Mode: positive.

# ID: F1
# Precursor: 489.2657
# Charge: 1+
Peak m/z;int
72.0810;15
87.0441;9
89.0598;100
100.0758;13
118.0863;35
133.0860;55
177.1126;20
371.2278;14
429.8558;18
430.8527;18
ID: Fragments with one fitting formula: 118.0863 C5H12NO2+, 100.0758 C5H10NO+, 89.0598 C4H9O2+, 87.0441 C4H7O2+, 72.0810 C4H10N+. Often a marker: 89.0598 (polyethylene glycol unit); isomers are possible. Observed at 2.4 min.

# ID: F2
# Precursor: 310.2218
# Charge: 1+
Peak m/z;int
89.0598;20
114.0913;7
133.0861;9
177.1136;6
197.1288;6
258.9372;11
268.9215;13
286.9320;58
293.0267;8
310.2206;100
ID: Best ion formula, uncertain: C14H32NO6+. This scan alone may not settle the call. Observed at 2.2 min.

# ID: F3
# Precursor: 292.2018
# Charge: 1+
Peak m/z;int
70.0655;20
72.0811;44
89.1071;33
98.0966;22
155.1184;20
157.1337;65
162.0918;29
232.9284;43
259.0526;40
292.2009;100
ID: Best ion formula, uncertain: C16H26N3O2+. Estimated probability 0.57. Observed at 2.0 min.
Annotated peaks: 292.2009: C16H26N3O2+ (precursor); 162.0918: C10H12NO+ (C6H14N2O lost); 157.1337: C8H17N2O+ (C8H9NO lost); 155.1184: C8H15N2O+ (C8H11NO lost); 98.0966: C6H12N+ (C10H14N2O2 lost); 89.1071: C4H13N2+; 72.0811: C4H10N+; 70.0655: C4H8N+

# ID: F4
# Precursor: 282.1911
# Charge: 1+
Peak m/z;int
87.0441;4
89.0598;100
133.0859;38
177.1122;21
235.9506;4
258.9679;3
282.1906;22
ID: [M+NH4]+ of C12H24O6, probably 18-Crown-6, C1COCCOCCOCCOCCOCCO1. Estimated probability 0.79. Observed at 2.1 min.
Annotated peaks: 282.1906: C12H28NO6+ (precursor); 177.1122: C8H17O4+ (C4H11NO2 lost); 89.0598: C4H9O2+ (C8H19NO4 lost); 87.0441: C4H7O2+ (C8H21NO4 lost)
Candidates for C12H24O6 [M+NH4]+, with the chance of each: 18-Crown-6, C1COCCOCCOCCOCCOCCO1, p=0.79; not listed, p=0.21

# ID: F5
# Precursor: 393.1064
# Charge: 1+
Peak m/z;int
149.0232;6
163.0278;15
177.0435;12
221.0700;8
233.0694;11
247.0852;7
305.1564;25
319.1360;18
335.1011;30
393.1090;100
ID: Not annotated. Observed at 2.3 min.

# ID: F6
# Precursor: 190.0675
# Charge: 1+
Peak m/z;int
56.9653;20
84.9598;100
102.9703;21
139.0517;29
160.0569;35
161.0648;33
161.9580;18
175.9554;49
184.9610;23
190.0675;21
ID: Precursor loses CH2O to 160.0569. Observed at 2.0 min.

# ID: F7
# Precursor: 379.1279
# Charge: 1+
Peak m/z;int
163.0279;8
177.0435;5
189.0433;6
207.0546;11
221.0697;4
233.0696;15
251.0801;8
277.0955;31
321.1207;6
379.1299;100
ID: Likely metal adduct ion. Estimated probability 0.52. Observed at 2.2 min.

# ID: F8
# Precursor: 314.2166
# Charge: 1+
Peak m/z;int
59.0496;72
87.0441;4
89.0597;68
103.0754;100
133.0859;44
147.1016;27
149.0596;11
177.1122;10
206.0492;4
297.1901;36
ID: [M+NH4]+ of C13H28O7, probably hexaethylene glycol monomethyl ether, COCCOCCOCCOCCOCCOCCO. Estimated probability 0.78. Observed at 2.4 min.
Annotated peaks: 297.1901: C13H29O7+ (NH3 lost); 149.0596: C9H9O2+ (C4H23NO5 lost); 147.1016: C7H15O3+ (C6H17NO4 lost); 103.0754: C5H11O2+; 89.0597: C4H9O2+; 59.0496: C3H7O+
Candidates for C13H28O7 [M+NH4]+, with the chance of each: hexaethylene glycol monomethyl ether, COCCOCCOCCOCCOCCOCCO, p=0.78; not listed, p=0.22

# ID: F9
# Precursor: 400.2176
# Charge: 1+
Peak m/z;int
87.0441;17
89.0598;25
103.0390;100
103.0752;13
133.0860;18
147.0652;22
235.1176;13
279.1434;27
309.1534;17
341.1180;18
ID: Ion C16H34NO10+, likely [M+NH4]+ of C16H30O10; structure open. Estimated probability 0.80. Observed at 2.3 min.
Annotated peaks: 309.1534: C13H25O8+ (C3H9NO2 lost); 279.1434: C12H23O7+ (C4H11NO3 lost); 235.1176: C10H19O6+ (C6H15NO4 lost); 147.0652: C6H11O4+; 103.0752: C5H11O2+; 103.0390: C4H7O3+; 89.0598: C4H9O2+; 87.0441: C4H7O2+

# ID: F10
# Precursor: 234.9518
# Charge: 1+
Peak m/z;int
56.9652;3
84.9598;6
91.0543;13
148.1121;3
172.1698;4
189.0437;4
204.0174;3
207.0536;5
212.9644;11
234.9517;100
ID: No annotation. Observed at 2.3 min.

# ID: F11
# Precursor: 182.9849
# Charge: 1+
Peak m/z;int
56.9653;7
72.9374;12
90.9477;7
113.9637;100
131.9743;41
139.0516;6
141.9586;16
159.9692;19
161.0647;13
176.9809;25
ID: Likely inorganic or metal-containing ion. Estimated probability 0.80. Observed at 2.4 min.

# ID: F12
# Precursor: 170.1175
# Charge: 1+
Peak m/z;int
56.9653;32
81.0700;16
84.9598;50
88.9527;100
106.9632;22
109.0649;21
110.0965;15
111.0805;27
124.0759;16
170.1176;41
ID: Best ion formula, uncertain: C9H16NO2+. Observed at 2.0 min.

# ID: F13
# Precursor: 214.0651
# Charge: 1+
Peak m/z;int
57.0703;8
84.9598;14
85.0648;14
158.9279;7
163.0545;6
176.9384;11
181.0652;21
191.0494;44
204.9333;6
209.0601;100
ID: Likely calcium adduct ion: CaC10H12N3+. Estimated probability 0.71. Observed at 2.2 min.

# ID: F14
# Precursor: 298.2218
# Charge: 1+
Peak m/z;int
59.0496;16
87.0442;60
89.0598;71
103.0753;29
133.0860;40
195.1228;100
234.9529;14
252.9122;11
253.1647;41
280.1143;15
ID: Precursor loses C2H7N to 253.1647. Fragments with one fitting formula: 89.0598 C4H9O2+, 87.0442 C4H7O2+, 59.0496 C3H7O+. Often a marker: 89.0598 (polyethylene glycol unit); isomers are possible. Observed at 2.0 min.

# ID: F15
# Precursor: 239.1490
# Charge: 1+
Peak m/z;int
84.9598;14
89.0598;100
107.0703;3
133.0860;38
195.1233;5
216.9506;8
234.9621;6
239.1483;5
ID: [M+H]+ of C10H22O6, probably pentaethylene glycol, OCCOCCOCCOCCOCCO. Likely class: Organooxygen compounds. Estimated probability 0.87. Observed at 2.0 min.
Annotated peaks: 239.1483: C10H23O6+ (precursor); 195.1233: C8H19O5+ (C2H4O lost); 89.0598: C4H9O2+ (C6H14O4 lost)
Candidates for C10H22O6 [M+H]+, with the chance of each: pentaethylene glycol, OCCOCCOCCOCCOCCO, p=0.87; not listed, p=0.13

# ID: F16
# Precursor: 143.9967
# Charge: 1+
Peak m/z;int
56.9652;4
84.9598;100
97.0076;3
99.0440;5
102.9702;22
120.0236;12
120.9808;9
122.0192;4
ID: Likely inorganic or metal-containing ion. Estimated probability 0.80. Observed at 2.2 min.

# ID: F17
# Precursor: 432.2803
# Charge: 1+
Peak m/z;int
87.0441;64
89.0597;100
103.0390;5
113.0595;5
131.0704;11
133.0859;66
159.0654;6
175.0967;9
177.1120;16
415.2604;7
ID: [M+NH4]+ of C18H38O10, probably Nonaethylene glycol, OCCOCCOCCOCCOCCOCCOCCOCCOCCO. Estimated probability 0.85. Observed at 2.3 min.
Annotated peaks: 177.1120: C8H17O4+; 175.0967: C8H15O4+; 159.0654: C7H11O4+; 131.0704: C6H11O3+; 113.0595: C6H9O2+; 103.0390: C4H7O3+; 89.0597: C4H9O2+; 87.0441: C4H7O2+
Candidates for C18H38O10 [M+NH4]+, with the chance of each: Nonaethylene glycol, OCCOCCOCCOCCOCCOCCOCCOCCOCCO, p=0.85; not listed, p=0.15

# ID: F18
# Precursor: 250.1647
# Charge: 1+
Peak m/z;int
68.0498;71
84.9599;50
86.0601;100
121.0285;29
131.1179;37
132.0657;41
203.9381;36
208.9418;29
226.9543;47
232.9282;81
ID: Best ion formula, uncertain: C11H24NO5+. Observed at 2.0 min.

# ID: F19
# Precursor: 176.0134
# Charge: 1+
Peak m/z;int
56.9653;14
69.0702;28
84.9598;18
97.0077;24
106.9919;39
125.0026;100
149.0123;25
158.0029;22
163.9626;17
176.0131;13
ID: Likely calcium adduct ion: CaC6H6N3O+. Estimated probability 0.83. Observed at 2.0 min.

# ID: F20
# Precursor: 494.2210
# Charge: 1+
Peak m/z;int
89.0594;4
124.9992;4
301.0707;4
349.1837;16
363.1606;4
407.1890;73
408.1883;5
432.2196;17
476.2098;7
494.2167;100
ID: Precursor loses H2O to 476.2098. Fragments with one fitting formula: 89.0594 C4H9O2+. Observed at 2.3 min.

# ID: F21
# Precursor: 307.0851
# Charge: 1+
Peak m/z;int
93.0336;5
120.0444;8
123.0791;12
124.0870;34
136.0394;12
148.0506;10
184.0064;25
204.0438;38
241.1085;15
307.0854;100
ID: [M+H]+ of C13H14N4O3S, probably Cc1cc(C)nc(NS(=O)(=O)c2ccc(NC=O)cc2)n1. Likely class: Benzene and substituted derivatives. Estimated probability 0.73. Observed at 2.3 min.
Annotated peaks: 307.0854: C13H15N4O3S+ (precursor); 241.1085: C13H13N4O+ (H2O2S lost); 204.0438: C6H10N3O3S+ (C7H5N lost); 184.0064: C7H6NO3S+ (C6H9N3 lost); 148.0506: C7H6N3O+ (C6H9NO2S lost); 136.0394: C7H6NO2+ (C6H9N3OS lost); 124.0870: C6H10N3+ (C7H5NO3S lost); 123.0791: C6H9N3+•; 120.0444: C7H6NO+ (C6H9N3O2S lost); 93.0336: C6H5O+
Candidates for C13H14N4O3S [M+H]+, with the chance of each: Cc1cc(C)nc(NS(=O)(=O)c2ccc(NC=O)cc2)n1, p=0.73; not listed, p=0.27

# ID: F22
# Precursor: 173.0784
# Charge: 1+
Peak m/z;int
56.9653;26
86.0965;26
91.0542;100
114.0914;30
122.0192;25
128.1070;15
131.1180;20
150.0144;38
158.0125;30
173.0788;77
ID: No confident match or formula. Observed at 2.4 min.

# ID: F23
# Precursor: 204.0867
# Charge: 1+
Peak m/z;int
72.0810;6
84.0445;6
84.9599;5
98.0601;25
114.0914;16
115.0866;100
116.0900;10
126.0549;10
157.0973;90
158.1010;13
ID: Best ion formula, uncertain: C8H14NO5+. Some main peaks are unassigned, so the spectrum may be mixed. Observed at 2.0 min.

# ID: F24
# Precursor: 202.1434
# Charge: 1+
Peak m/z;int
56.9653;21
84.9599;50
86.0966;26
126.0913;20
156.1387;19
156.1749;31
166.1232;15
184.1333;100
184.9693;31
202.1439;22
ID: Best ion formula, uncertain: C10H20NO3+. Estimated probability 0.88. Observed at 2.1 min.
Annotated peaks: 202.1439: C10H20NO3+ (precursor); 184.1333: C10H18NO2+ (H2O lost); 166.1232: C10H16NO+ (2 H2O lost); 156.1387: C9H18NO+ (CH2O2 lost); 126.0913: C7H12NO+ (C3H8O2 lost); 86.0966: C5H12N+ (C5H8O3 lost)

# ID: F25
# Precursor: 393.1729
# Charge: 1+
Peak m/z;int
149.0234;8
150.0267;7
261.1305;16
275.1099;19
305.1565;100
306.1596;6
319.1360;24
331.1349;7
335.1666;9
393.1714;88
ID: Best ion formula, uncertain: C15H30NaO10+. Estimated probability 0.63. Observed at 2.3 min.
Annotated peaks: 393.1714: C15H30NaO10+ (precursor); 335.1666: C13H28NaO8+ (C2H2O2 lost); 331.1349: C13H24NaO8+ (C2H6O2 lost); 319.1360: C12H24NaO8+ (C3H6O2 lost); 305.1565: C12H26NaO7+ (C3H4O3 lost); 275.1099: C10H20NaO7+ (C5H10O3 lost); 261.1305: C10H22NaO6+ (C5H8O4 lost); 149.0234: C8H5O3+

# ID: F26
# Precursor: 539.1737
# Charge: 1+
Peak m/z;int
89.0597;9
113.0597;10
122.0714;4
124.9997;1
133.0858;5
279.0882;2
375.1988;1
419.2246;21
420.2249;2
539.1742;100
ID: Fragments with one fitting formula: 113.0597 C6H9O2+, 89.0597 C4H9O2+. Often a marker: 89.0597 (polyethylene glycol unit); isomers are possible. Observed at 2.3 min.

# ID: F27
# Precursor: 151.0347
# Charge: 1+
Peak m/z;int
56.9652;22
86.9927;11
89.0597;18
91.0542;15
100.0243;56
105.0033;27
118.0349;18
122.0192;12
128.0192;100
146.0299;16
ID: Likely magnesium adduct ion: MgC5H7N2O2+. This scan alone may not settle the call. Estimated probability 0.75. Observed at 2.4 min.

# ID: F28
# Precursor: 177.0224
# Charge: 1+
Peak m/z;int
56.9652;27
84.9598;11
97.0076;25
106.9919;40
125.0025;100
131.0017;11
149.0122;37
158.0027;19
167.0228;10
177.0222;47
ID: Likely calcium adduct ion: CaC8H9O2+. Estimated probability 0.59. Observed at 2.4 min.

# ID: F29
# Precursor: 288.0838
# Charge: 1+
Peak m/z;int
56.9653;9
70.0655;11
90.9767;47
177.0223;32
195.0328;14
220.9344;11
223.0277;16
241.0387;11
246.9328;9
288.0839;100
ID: Composition C13H15NNaO5+; not identified further. This scan alone may not settle the call. Observed at 2.4 min.

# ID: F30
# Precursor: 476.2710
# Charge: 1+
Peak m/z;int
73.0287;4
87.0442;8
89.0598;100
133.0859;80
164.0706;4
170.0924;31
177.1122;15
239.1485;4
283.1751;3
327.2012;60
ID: Ion C19H42NO12+, likely [M+NH4]+ of C19H38O12; structure open. Estimated probability 0.78. Observed at 2.3 min.
Annotated peaks: 327.2012: C14H31O8+ (C5H11NO4 lost); 177.1122: C8H17O4+; 89.0598: C4H9O2+; 87.0442: C4H7O2+; 73.0287: C3H5O2+
Candidates for C19H38O12 [M+NH4]+, with the chance of each: OCCOCCOCCOCCOCCOCCOCCOC1OCC(O)C(O)C1O (in silico), p=0.14; OCCOCCOCCOCCOCCOCCOCCOC1OC(CO)C(O)C1O (in silico), p=0.03; not listed, p=0.83

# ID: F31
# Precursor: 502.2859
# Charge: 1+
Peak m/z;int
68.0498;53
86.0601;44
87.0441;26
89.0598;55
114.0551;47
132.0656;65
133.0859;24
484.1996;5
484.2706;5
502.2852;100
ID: Ion C21H44NO12+, likely [M+H]+ of C21H43NO12; structure open. Estimated probability 0.70. Observed at 2.3 min.
Annotated peaks: 502.2852: C21H44NO12+ (precursor); 132.0656: C5H10NO3+; 114.0551: C5H8NO2+; 89.0598: C4H9O2+; 87.0441: C4H7O2+; 86.0601: C4H8NO+; 68.0498: C4H6N+

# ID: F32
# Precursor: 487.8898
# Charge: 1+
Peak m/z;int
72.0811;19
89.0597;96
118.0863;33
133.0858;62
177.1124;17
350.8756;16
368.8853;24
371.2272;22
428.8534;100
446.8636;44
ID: Likely inorganic or metal-containing ion. Estimated probability 0.80. Observed at 2.4 min.

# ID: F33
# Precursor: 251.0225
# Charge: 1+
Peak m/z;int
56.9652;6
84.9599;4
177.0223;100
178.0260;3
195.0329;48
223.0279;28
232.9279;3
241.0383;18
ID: Likely calcium adduct ion: CaC10H11O5+. Estimated probability 0.95. Observed at 2.3 min.

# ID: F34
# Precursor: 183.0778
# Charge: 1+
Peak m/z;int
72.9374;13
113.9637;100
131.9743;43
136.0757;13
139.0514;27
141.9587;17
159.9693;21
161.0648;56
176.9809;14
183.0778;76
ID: Best ion formula, uncertain: C6H16O4P+. The call may need more than this one scan. Some main peaks are unassigned, so the spectrum may be mixed. Observed at 2.0 min.

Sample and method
Species: Homo sapiens
Acquired on: Q Exactive
Study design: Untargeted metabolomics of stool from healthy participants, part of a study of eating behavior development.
Clinical group: healthy
Method: C18 RP-UHPLC, Q Exactive, positive mode
Extract: ethanol-water (9:1)
Material: stool
Dataset: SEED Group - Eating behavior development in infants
Keywords: Metabolomics
Repository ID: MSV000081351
